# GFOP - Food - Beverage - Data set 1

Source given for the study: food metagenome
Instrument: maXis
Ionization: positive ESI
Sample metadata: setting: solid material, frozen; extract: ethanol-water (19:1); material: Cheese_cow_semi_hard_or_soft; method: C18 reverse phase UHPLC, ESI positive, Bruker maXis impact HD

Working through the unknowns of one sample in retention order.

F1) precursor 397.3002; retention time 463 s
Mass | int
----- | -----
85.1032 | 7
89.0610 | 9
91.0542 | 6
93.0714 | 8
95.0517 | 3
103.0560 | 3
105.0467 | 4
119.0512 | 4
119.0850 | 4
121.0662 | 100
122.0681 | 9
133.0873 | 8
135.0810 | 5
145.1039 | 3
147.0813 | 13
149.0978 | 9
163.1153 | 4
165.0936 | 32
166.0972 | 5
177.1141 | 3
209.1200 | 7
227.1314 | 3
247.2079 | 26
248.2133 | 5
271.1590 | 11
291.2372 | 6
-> Low-mass fragments fit 135.0810 C9H11O+, 91.0542 C7H7+.

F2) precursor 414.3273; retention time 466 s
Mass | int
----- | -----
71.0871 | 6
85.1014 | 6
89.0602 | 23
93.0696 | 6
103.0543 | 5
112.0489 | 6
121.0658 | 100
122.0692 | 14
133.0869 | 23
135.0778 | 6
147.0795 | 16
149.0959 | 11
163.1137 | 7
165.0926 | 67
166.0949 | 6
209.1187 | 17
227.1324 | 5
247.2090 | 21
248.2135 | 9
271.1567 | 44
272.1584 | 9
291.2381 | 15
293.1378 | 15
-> Low-mass fragments fit 133.0869 C6H13O3+, 103.0543 C8H7+, 93.0696 C7H9+, 89.0602 C4H9O2+, 85.1014 C6H13+.

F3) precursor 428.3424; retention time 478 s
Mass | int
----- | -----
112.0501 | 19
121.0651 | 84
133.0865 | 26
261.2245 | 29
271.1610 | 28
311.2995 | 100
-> Low-mass fragments fit 133.0865 C6H13O3+, 121.0651 C8H9O+, 112.0501 C4H6N3O+.

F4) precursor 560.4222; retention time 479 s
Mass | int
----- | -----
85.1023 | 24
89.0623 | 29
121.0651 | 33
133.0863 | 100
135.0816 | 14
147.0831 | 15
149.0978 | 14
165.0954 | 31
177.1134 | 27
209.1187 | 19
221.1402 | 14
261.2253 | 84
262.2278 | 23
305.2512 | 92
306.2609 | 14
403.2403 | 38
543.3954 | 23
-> Losses from the precursor: NH3 to 543.3954. Low-mass fragments fit 133.0863 C6H13O3+, 121.0651 C8H9O+.

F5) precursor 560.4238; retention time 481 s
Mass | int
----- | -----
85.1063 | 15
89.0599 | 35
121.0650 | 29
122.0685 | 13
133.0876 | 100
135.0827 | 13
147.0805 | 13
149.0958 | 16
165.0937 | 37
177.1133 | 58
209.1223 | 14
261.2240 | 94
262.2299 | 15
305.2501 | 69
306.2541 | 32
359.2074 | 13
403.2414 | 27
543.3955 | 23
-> Losses from the precursor: NH3 to 543.3955. Low-mass fragments fit 121.0650 C8H9O+, 89.0599 C4H9O2+.

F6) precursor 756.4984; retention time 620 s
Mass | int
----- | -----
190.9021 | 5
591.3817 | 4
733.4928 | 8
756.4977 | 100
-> Ion formula probably C44H71NO7P+. A better scan would help confirm this.

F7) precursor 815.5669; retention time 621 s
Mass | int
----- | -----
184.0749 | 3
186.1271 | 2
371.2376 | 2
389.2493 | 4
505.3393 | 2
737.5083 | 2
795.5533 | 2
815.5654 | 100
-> Ion formula probably C45H81N2NaO7P+. Another ion of the same compound would help confirm this.
Peak assignments: 184.0749 C12H10NO+; 186.1271 C13H16N+; 371.2376 C27H31O+; 815.5654 C45H81N2NaO7P+ (precursor)

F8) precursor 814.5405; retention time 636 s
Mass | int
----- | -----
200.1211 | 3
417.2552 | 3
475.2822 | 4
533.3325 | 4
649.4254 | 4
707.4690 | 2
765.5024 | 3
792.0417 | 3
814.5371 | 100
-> Ion formula probably C47H77NO8P+. A better scan would help confirm this.
Peak assignments: 707.4690 C43H66NO5P+•; 814.5371 C47H77NO8P+ (precursor)

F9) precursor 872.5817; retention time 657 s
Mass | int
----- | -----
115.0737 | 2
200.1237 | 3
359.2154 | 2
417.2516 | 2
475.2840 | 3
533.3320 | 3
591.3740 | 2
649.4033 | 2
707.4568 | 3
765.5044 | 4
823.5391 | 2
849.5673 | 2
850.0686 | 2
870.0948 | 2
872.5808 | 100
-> Ion formula probably C50H83NO9P+. A better scan would help confirm this.

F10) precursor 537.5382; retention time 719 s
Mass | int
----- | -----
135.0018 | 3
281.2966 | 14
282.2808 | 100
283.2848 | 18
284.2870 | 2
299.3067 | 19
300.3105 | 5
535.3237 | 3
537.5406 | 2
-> Tentatively N-[2-(hexadecanoylamino)ethyl]hexadecanamide, CCCCCCCCCCCCCCCC(=O)NCCNC(=O)CCCCCCCCCCCCCCC or a related isomer (C34H68N2O2, [M+H]+). Likely class: Fatty Acyls.
Chance of each structure for C34H68N2O2 [M+H]+: N-[2-(hexadecanoylamino)ethyl]hexadecanamide, CCCCCCCCCCCCCCCC(=O)NCCNC(=O)CCCCCCCCCCCCCCC 68%; something else 32%
Peak assignments: 281.2966 C18H37N2+; 282.2808 C18H36NO+; 299.3067 C18H39N2O+; 537.5406 C34H69N2O2+ (precursor)

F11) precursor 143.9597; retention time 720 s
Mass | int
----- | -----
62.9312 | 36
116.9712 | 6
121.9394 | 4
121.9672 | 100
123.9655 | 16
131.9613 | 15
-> Likely inorganic or metal-containing ion.

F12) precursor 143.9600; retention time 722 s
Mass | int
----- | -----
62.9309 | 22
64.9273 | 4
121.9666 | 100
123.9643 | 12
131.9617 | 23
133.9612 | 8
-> Likely inorganic or metal-containing ion.

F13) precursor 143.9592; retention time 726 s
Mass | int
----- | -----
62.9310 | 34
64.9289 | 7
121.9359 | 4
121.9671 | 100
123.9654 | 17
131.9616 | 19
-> Likely inorganic or metal-containing ion.

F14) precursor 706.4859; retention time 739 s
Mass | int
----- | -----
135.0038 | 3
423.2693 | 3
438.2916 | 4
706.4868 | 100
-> Ion formula probably C37H71NO9P+. The selected precursor is its M+2 isotope peak.

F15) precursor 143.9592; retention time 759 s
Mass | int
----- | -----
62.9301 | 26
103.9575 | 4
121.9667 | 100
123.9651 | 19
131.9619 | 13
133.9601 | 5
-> Likely inorganic or metal-containing ion.

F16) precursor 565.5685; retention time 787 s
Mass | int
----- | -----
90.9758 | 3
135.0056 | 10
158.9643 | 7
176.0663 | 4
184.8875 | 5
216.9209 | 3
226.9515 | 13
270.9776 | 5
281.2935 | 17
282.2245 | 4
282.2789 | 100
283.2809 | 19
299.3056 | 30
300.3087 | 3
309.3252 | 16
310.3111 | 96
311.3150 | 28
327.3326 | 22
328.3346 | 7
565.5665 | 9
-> Ion formula probably C36H73N2O2+. A better scan would help confirm this.
Chance of each structure for C36H72N2O2 [M+H]+: N-[2-(hexadecanoylamino)ethyl]octadecanamide, CCCCCCCCCCCCCCCCCC(=O)NCCNC(=O)CCCCCCCCCCCCCCC 19%; N-[4-(hexadecanoylamino)butyl]hexadecanamide, CCCCCCCCCCCCCCCC(=O)NCCCCNC(=O)CCCCCCCCCCCCCCC 11%; something else 70%
Peak assignments: 281.2935 C18H37N2+; 282.2789 C18H36NO+; 299.3056 C18H39N2O+; 309.3252 C20H41N2+; 310.3111 C20H40NO+; 565.5665 C36H73N2O2+ (precursor)

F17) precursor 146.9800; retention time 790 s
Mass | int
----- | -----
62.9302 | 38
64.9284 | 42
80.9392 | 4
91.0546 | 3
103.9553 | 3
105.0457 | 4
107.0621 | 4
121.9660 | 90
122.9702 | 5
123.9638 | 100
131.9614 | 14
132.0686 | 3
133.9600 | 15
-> Likely inorganic or metal-containing ion.
